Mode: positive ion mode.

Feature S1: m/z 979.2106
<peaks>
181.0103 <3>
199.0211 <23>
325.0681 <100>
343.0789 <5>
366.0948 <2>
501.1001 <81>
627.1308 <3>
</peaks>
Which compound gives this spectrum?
Ion formula probably C44H44NaO24+. (p = 0.72). RT 5.1 min.
Fragment ions: 199.0211 C6H8NaO6+; 325.0681 C16H14NaO6+; 343.0789 C16H16NaO7+; 501.1001 C22H22NaO12+

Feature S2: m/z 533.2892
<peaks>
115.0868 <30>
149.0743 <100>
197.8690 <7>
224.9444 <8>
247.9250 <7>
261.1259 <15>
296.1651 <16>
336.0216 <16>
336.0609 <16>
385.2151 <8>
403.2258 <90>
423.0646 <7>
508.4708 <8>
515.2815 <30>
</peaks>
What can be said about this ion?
Candidate ion formulas, none certain: C25H45N2O8S+, score 0.19. Fragments with one fitting formula: 115.0868 C5H11N2O+. RT 5.1 min.

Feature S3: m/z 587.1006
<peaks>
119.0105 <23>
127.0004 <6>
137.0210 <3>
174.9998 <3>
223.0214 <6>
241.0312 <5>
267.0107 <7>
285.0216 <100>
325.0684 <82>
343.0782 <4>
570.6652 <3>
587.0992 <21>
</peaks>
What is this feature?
Likely formula C25H24O15 ([M+Na]+, ion C25H24NaO15+). Another ion of the same compound would help confirm this. (p = 0.89). RT 5.4 min.
Fragment ions: 119.0105 C5H4NaO2+; 127.0004 C3H4NaO4+; 223.0214 C8H8NaO6+; 241.0312 C8H10NaO7+; 267.0107 C9H8NaO8+; 285.0216 C9H10NaO9+; 325.0684 C16H14NaO6+; 343.0782 C16H16NaO7+; 587.0992 C25H24NaO15+ precursor

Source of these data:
Species: Tanacetum parthenium
MS platform: Orbitrap Fusion
Setting: botanical garden, adult live plants
Material: stem
Title: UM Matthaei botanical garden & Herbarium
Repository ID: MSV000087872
